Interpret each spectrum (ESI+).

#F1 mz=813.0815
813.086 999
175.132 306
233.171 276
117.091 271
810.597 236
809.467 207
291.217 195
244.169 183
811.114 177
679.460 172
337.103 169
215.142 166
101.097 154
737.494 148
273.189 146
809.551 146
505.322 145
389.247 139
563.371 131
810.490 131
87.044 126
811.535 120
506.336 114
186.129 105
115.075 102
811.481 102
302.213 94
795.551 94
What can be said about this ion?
Fragments with one fitting formula: 101.097 C6H13O+, 87.044 C4H7O2+. Formula: undetermined. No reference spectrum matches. Observed at 523 s.

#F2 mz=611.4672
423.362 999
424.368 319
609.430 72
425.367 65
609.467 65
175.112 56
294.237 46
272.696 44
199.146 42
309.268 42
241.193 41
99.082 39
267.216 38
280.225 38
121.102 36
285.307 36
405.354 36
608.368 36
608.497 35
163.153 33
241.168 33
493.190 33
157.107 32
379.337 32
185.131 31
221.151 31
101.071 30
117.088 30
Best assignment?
Best ion formula, uncertain: C39H63O5+. Observed at 523 s.
Peak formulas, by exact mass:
- m/z 423.362 C30H47O+ loss of C9H16O4
- m/z 241.193 C18H25+
- m/z 175.112 C12H15O+

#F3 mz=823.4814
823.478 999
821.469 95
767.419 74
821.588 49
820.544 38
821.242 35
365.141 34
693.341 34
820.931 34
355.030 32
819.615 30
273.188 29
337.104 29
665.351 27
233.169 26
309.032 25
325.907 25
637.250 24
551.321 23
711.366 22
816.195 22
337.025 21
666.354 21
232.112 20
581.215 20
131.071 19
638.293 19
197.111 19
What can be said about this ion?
The ion is C42H72NaO14+. A better scan would help confirm this. Observed at 524 s.

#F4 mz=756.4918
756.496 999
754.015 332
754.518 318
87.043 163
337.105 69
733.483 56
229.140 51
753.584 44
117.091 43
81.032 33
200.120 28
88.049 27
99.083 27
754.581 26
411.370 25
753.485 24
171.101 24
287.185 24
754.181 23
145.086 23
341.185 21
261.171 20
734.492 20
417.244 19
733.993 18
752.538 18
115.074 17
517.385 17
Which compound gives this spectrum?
Best ion formula, uncertain: C40H70NO12+. A better scan would help confirm this. Observed at 526 s.

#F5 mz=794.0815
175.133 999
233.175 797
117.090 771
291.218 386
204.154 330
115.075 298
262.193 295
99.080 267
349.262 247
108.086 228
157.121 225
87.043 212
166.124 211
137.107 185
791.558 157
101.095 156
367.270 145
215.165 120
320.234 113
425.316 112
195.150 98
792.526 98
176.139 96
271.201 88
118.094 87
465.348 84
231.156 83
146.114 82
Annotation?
Fragments with one fitting formula: 137.107 C8H13N2+, 87.043 C4H7O2+. Formula: undetermined. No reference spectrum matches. Observed at 527 s.

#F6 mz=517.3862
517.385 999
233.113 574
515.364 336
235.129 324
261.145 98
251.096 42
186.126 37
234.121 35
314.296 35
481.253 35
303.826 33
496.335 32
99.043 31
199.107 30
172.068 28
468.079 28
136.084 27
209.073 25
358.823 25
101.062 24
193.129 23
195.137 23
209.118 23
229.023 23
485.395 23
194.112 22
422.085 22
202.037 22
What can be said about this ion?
Likely formula C30H54O5 ([M+Na]+, ion C30H54NaO5+). A better scan would help confirm this. Observed at 527 s.
Peak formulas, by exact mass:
- m/z 517.385 precursor
- m/z 261.145 C14H22NaO3+
- m/z 235.129 C12H20NaO3+
- m/z 233.113 C12H18NaO3+
- m/z 209.118 C12H17O3+
- m/z 199.107 C12H16NaO+
- m/z 195.137 C12H19O2+
- m/z 99.043 C5H7O2+

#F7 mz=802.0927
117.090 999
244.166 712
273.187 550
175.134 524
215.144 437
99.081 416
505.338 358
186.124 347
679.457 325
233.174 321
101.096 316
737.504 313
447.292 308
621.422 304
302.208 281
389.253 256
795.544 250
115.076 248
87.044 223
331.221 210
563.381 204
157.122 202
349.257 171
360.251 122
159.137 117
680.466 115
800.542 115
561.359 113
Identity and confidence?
Fragments with one fitting formula: 115.076 C6H11O2+, 87.044 C4H7O2+. Formula: undetermined. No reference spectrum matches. Observed at 527 s.

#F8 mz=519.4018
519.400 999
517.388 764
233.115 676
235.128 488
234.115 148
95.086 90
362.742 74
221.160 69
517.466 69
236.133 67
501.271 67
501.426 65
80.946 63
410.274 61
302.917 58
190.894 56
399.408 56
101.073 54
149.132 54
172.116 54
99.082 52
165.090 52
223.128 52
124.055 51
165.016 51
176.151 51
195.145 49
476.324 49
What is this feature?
Best ion formula, uncertain: C32H55O5+. A better scan would help confirm this. Observed at 528 s.

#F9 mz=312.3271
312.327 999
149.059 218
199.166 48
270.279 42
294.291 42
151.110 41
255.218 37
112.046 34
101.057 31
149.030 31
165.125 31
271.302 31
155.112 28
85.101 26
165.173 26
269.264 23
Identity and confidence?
Best ion formula, uncertain: C20H42NO+. A better scan would help confirm this. Observed at 528 s.

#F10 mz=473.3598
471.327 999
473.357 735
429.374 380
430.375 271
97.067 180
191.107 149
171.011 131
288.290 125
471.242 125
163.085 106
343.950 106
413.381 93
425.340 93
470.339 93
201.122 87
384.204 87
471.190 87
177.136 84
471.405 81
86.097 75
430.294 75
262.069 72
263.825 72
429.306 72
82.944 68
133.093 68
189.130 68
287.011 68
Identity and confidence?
Fragments with one fitting formula: 86.097 C5H12N+. Formula: undetermined. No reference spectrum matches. Observed at 529 s.

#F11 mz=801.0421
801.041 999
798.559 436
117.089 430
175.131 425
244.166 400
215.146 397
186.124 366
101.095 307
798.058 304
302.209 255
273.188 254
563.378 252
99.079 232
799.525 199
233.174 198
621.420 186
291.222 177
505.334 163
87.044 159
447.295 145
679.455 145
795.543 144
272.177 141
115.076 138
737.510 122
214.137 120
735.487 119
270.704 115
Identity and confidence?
Fragments with one fitting formula: 115.076 C6H11O2+, 87.044 C4H7O2+. Formula: undetermined. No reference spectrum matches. Observed at 530 s.

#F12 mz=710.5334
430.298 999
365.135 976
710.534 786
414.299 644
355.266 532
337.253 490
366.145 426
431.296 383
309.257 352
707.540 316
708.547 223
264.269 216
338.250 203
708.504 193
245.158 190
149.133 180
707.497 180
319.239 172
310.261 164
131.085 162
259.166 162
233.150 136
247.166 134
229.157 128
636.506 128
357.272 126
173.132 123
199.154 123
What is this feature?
Likely formula C44H71NO6 ([M+H]+, ion C44H72NO6+). Likely class: Steroids and steroid derivatives. Observed at 530 s.
Possible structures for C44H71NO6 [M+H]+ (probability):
- CCCCCC=CCC=CCCCCCCCC(=O)OC1CCC2(C)C(CCC3C2CC(=O)C2(C)C(C(C)CCC(=O)NCC(=O)O)CCC32)C1 (in silico) (0.17)
- other (0.83)
Peak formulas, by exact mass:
- m/z 710.534 precursor
- m/z 430.298 C26H40NO4+
- m/z 414.299 C26H40NO3+
- m/z 338.250 C23H32NO+
- m/z 337.253 C24H33O+
- m/z 319.239 C24H31+
- m/z 309.257 C23H33+
- m/z 264.269 C18H34N+
- m/z 229.157 C16H21O+
- m/z 173.132 C13H17+
- m/z 149.133 C11H17+
- m/z 131.085 C10H11+

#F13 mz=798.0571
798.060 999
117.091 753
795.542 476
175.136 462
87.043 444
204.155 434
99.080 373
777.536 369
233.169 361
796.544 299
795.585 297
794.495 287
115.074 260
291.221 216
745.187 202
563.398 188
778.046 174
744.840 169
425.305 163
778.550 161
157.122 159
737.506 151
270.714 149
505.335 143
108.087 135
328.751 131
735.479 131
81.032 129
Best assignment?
Losses from the precursor: HF to 778.046. Fragments with one fitting formula: 87.043 C4H7O2+. Formula: undetermined. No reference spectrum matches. Observed at 530 s.

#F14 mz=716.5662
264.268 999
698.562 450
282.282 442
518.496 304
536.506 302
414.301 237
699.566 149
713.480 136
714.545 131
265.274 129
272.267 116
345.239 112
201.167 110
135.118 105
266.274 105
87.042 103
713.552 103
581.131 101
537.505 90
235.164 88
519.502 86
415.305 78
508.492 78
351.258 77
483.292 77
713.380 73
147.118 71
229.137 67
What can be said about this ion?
Probably HexCer 34:1;O3, C40H77NO9, as [M+H]+. Observed at 531 s.
Peak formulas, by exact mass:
- m/z 698.562 C40H76NO8+ loss of H2O
- m/z 537.505 C38H65O+ loss of C2H13NO8
- m/z 536.506 C34H66NO3+ loss of C6H12O6
- m/z 518.496 C34H64NO2+ loss of C6H14O7
- m/z 345.239 C22H33O3+
- m/z 264.268 C18H34N+

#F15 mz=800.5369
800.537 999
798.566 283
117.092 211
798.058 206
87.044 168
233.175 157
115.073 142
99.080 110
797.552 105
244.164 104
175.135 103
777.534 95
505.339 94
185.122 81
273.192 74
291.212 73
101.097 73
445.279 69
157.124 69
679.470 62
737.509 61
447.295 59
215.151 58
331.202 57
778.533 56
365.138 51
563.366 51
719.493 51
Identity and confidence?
Best ion formula, uncertain: C43H79NO10P+. A better scan would help confirm this. Observed at 531 s.

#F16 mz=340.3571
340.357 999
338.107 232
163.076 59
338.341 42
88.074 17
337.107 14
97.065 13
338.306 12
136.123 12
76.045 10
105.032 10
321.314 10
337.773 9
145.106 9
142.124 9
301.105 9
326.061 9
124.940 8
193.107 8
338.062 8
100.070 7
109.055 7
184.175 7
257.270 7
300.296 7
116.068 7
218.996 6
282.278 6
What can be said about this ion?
Best ion formula, uncertain: C22H46NO+. Observed at 532 s.

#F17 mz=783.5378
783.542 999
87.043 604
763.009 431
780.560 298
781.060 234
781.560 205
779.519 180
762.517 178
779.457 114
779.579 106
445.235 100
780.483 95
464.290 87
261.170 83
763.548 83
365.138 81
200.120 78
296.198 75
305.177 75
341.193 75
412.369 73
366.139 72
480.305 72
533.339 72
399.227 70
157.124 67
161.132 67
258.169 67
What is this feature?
Fragments with one fitting formula: 161.132 C12H17+, 87.043 C4H7O2+. Formula: undetermined. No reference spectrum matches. Observed at 532 s.

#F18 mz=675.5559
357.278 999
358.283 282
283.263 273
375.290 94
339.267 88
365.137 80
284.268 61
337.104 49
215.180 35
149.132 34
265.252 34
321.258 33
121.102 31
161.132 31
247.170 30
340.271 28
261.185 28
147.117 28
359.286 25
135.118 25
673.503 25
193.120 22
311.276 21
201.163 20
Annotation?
Likely formula C42H74O6 ([M+H]+, ion C42H75O6+). Likely class: Steroids and steroid derivatives. Observed at 535 s.
Possible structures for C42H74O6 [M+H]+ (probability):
- CCCCCCC(O)CCCCCCCCCCC(=O)OC1CCC2(C)C(CCC3C2CC(O)C2(C)C(C(C)CCC(=O)O)CCC32)C1 (in silico) (0.08)
- CCCCCCC(O)CCCCCCCCCCC(=O)OC1CCC2(C)C(C1)CC(O)C1C2CCC2(C)C(C(C)CCC(=O)O)CCC12 (in silico) (0.06)
- other (0.86)
Peak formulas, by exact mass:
- m/z 375.290 C24H39O3+
- m/z 357.278 C24H37O2+
- m/z 339.267 C24H35O+
- m/z 283.263 C18H35O2+

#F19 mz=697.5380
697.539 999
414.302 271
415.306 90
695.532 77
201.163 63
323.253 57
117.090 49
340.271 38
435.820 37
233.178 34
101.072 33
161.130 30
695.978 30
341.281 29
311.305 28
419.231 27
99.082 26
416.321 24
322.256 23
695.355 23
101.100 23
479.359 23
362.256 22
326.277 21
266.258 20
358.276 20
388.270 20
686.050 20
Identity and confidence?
Best ion formula, uncertain: C44H73O6+. Another ion of the same compound would help confirm this. Observed at 535 s.

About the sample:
Organism: Homo sapiens
Mass spectrometer: maXis
Material: feces
Study: Danone fermentation study
